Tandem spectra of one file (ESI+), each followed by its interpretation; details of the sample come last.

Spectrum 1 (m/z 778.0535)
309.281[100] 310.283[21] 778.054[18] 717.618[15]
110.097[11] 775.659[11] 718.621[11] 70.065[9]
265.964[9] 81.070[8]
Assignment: Fragments with one fitting formula: 110.097 C7H12N+, 81.070 C6H9+, 70.065 C4H8N+. It comes off at 1629 s.

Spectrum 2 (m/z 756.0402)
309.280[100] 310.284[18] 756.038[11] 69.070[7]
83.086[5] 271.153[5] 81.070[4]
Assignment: Fragments with one fitting formula: 83.086 C6H11+, 69.070 C5H9+. It comes off at 1610 s.

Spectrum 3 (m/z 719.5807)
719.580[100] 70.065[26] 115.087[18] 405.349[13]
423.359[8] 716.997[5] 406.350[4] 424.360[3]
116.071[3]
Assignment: Fragments with one fitting formula: 116.071 C5H10NO2+, 115.087 C5H11N2O+, 70.065 C4H8N+. It comes off at 1578 s.

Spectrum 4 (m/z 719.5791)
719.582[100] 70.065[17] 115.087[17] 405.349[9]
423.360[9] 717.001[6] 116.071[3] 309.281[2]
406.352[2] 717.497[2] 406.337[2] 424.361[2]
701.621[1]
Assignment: Fragments with one fitting formula: 116.071 C5H10NO2+, 115.087 C5H11N2O+, 70.065 C4H8N+. It comes off at 1584 s.

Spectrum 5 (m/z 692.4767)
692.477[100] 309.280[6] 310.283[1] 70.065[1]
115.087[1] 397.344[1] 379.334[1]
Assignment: Fragments with one fitting formula: 115.087 C5H11N2O+, 70.065 C4H8N+. It comes off at 1571 s.

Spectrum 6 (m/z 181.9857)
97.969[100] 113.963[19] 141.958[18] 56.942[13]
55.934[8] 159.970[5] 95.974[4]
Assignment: Likely inorganic or metal-containing ion. (p = 0.80). It comes off at 1672 s.

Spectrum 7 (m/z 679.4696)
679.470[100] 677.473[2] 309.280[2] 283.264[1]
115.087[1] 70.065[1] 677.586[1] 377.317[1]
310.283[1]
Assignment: Fragments with one fitting formula: 115.087 C5H11N2O+, 70.065 C4H8N+. It comes off at 1571 s.

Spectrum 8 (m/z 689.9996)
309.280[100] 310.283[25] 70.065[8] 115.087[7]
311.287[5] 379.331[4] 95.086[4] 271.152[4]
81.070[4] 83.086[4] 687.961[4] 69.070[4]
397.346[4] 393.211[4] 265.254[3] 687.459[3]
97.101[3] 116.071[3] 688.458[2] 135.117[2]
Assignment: Fragments with one fitting formula: 115.087 C5H11N2O+, 70.065 C4H8N+. It comes off at 1573 s.

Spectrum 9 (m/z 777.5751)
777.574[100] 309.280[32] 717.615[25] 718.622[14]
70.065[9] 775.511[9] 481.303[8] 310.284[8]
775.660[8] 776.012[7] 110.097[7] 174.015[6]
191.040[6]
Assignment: Fragments with one fitting formula: 110.097 C7H12N+, 70.065 C4H8N+. It comes off at 1638 s.

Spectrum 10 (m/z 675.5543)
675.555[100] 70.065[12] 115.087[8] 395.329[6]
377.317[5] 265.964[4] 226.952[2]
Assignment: Fragments with one fitting formula: 115.087 C5H11N2O+, 70.065 C4H8N+. It comes off at 1601 s.

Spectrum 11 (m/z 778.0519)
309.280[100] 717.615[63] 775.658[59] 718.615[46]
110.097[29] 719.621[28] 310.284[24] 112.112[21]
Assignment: Fragments with one fitting formula: 112.112 C7H14N+, 110.097 C7H12N+. It comes off at 1626 s.

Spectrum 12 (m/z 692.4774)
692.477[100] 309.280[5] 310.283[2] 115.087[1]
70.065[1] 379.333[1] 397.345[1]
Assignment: Fragments with one fitting formula: 115.087 C5H11N2O+, 70.065 C4H8N+. It comes off at 1569 s.

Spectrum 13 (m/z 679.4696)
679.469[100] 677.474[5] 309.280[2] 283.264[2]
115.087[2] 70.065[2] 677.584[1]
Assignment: Fragments with one fitting formula: 115.087 C5H11N2O+, 70.065 C4H8N+. It comes off at 1569 s.

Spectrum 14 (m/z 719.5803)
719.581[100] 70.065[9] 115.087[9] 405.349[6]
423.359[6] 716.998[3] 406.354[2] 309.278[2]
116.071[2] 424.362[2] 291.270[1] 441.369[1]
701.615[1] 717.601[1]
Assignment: Fragments with one fitting formula: 116.071 C5H10NO2+, 115.087 C5H11N2O+, 70.065 C4H8N+. It comes off at 1580 s.

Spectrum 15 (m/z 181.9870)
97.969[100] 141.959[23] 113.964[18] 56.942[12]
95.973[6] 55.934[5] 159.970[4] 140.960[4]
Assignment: Likely inorganic or metal-containing ion. (p = 0.80). It comes off at 1670 s.

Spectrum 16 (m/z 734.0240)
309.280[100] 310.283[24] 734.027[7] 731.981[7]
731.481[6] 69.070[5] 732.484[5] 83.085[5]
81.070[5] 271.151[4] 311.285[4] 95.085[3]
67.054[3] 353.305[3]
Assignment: Fragments with one fitting formula: 83.085 C6H11+, 81.070 C6H9+, 69.070 C5H9+. It comes off at 1600 s.

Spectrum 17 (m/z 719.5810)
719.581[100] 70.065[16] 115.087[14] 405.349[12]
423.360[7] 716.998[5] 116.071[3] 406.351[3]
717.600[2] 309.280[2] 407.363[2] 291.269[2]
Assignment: Fragments with one fitting formula: 116.071 C5H10NO2+, 115.087 C5H11N2O+, 70.065 C4H8N+. It comes off at 1579 s.

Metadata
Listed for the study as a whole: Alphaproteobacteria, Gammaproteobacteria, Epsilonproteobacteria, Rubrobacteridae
Acquired on: maXis
Material: bacterial cells
Method: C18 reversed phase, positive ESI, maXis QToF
Extract: acetone extract of biomass
Data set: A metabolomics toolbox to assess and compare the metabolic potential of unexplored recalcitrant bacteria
